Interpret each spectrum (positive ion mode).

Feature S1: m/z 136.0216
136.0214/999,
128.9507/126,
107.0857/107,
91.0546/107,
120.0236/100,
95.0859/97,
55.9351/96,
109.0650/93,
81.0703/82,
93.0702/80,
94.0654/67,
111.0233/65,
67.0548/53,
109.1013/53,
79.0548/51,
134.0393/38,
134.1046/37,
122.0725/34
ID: Tentative composition C7H6NS+. The call may need more than this one scan. It comes off at 1882 s.

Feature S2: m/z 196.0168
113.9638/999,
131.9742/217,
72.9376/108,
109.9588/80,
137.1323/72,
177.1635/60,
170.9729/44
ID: Likely inorganic or metal-containing ion. It comes off at 1883 s.

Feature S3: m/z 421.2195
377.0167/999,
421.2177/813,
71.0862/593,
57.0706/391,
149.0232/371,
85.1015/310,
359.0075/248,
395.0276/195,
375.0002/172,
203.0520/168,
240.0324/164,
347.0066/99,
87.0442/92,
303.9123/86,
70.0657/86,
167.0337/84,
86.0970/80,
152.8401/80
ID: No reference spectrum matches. No confident formula. Small ions: 149.0232 C8H5O3+, 87.0442 C4H7O2+, 86.0970 C5H12N+, 85.1015 C6H13+, 70.0657 C4H8N+. It comes off at 1884 s.

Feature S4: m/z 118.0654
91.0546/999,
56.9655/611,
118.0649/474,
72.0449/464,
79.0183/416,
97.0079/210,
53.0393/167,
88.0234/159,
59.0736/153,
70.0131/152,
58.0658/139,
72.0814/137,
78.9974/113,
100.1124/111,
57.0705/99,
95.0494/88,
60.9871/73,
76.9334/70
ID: The ion is C8H8N+. It comes off at 1885 s.

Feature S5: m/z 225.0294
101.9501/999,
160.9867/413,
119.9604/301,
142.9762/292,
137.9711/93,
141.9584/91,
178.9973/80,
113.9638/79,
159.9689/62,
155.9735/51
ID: Likely inorganic or metal-containing ion. It comes off at 1887 s.

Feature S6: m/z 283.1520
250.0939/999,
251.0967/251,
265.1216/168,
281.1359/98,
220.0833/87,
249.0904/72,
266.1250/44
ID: Likely calcium adduct ion: CaC13H27N2S+. It comes off at 1888 s.

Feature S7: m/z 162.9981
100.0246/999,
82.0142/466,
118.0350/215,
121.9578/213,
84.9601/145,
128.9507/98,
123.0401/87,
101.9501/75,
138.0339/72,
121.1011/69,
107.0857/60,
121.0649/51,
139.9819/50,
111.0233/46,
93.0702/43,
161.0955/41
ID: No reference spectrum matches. No confident formula. It comes off at 1888 s.

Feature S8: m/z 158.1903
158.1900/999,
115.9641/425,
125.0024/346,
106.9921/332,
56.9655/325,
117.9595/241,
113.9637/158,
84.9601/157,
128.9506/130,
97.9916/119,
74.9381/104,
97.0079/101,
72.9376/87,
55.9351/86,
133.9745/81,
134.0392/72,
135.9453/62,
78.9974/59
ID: Tentative composition C10H24N+. Some main peaks are unassigned, so the spectrum may be mixed. It comes off at 1889 s.

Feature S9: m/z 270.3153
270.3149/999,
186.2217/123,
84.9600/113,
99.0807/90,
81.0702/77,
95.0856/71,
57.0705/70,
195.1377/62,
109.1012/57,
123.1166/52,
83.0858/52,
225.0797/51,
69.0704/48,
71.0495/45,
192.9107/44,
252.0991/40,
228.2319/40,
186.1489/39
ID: Tentative composition C18H40N+. It comes off at 1890 s.

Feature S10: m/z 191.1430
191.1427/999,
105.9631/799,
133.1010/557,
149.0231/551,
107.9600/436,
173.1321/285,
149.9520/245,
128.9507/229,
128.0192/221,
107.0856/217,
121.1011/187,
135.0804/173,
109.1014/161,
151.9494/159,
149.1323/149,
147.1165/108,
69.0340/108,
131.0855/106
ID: Tentative composition C13H19O+. It comes off at 1891 s.

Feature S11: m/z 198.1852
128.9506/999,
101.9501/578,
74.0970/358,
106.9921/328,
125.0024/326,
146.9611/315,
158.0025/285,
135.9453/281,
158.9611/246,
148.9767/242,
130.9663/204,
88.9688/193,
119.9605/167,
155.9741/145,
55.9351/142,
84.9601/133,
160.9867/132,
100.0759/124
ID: C12H24NO+; most likely C12H23NO as [M+H]+. No structure assigned. Some main peaks are unassigned, so the spectrum may be mixed. It comes off at 1891 s.

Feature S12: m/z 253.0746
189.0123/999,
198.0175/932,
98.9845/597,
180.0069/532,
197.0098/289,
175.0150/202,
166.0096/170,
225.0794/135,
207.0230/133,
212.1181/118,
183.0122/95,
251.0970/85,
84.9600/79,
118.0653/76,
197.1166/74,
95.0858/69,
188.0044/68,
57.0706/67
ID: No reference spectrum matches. No confident formula. Losses from the precursor: CO to 225.0794. Small ions: 118.0653 C8H8N+, 95.0858 C7H11+. It comes off at 1893 s.

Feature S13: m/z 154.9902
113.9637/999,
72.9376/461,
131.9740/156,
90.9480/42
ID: Likely inorganic or metal-containing ion. It comes off at 1894 s.

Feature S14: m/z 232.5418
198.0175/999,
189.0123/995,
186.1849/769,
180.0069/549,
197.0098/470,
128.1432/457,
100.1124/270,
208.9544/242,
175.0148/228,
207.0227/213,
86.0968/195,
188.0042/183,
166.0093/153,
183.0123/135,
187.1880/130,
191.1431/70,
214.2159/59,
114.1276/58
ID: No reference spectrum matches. No confident formula. It comes off at 1895 s.

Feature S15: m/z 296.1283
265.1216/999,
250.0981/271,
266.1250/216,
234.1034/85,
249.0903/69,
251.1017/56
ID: Tentative composition C18H18NO3+. It comes off at 1897 s.

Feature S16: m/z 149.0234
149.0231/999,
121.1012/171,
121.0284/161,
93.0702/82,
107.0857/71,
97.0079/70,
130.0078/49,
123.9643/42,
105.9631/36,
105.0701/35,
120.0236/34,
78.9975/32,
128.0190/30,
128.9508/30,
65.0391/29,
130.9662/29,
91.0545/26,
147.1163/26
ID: Tentative composition C8H5O3+. It comes off at 1899 s.

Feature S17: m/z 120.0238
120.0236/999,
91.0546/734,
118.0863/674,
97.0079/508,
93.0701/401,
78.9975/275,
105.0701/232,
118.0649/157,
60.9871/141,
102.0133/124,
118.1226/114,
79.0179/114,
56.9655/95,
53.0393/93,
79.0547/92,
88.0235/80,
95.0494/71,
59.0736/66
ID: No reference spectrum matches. No confident formula. Losses from the precursor: H2O to 102.0133. It comes off at 1900 s.

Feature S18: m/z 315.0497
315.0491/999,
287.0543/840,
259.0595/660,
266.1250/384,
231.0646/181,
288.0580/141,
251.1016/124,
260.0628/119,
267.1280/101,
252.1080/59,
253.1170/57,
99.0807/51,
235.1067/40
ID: C16H11O7+; most likely C16H10O7 as [M+H]+. No structure assigned. It comes off at 1902 s.

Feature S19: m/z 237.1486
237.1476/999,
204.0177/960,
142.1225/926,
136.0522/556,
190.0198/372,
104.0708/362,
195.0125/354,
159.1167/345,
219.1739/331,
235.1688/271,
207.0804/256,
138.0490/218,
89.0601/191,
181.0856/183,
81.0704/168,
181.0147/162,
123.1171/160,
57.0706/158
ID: Tentative composition C14H21O3+. Some main peaks are unassigned, so the spectrum may be mixed. It comes off at 1904 s.

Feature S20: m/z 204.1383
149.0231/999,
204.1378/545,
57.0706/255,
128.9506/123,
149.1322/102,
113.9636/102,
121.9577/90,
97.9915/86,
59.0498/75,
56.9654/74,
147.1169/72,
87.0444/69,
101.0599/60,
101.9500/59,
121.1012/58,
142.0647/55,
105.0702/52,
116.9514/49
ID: Tentative composition C13H18NO+. The call may need more than this one scan. Some main peaks are unassigned, so the spectrum may be mixed. It comes off at 1904 s.

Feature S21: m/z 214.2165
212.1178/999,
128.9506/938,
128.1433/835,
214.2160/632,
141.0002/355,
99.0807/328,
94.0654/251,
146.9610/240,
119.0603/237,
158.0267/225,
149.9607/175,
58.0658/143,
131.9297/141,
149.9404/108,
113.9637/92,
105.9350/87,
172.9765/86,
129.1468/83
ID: Tentative composition C13H28NO+. Some main peaks are unassigned, so the spectrum may be mixed. It comes off at 1905 s.

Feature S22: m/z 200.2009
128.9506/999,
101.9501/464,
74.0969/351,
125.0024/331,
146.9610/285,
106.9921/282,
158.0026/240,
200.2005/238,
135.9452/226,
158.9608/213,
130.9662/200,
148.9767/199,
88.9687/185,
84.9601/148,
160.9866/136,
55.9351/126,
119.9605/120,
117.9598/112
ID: C12H26NO+; most likely C12H25NO as [M+H]+. No structure assigned. Some main peaks are unassigned, so the spectrum may be mixed. It comes off at 1905 s.

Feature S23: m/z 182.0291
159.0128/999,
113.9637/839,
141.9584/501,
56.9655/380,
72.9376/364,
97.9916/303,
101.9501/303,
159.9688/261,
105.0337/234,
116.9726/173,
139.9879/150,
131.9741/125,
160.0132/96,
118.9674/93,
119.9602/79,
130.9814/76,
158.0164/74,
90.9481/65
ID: Likely inorganic or metal-containing ion. It comes off at 1906 s.

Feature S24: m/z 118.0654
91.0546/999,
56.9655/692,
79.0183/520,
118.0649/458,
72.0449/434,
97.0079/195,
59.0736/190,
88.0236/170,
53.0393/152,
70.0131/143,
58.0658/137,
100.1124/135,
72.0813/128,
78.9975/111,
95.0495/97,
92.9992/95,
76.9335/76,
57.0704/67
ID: The ion is C8H8N+. It comes off at 1907 s.

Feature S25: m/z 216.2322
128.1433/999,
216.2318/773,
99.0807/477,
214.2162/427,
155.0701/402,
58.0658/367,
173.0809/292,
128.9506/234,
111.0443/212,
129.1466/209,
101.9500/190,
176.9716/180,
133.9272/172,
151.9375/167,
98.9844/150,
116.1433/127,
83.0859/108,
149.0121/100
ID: C13H30NO+; most likely C13H29NO as [M+H]+. No structure assigned. It comes off at 1907 s.

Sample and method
Organism: Nelumbo nucifera
Acquired on: Q Exactive
Study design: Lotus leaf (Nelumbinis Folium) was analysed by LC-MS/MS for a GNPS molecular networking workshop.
Run details: method: Q Exactive; material: leaf
Title: Workshop molecular network
Tags: Lotus leaf (Nelumbinis Folium), GNPS
Repository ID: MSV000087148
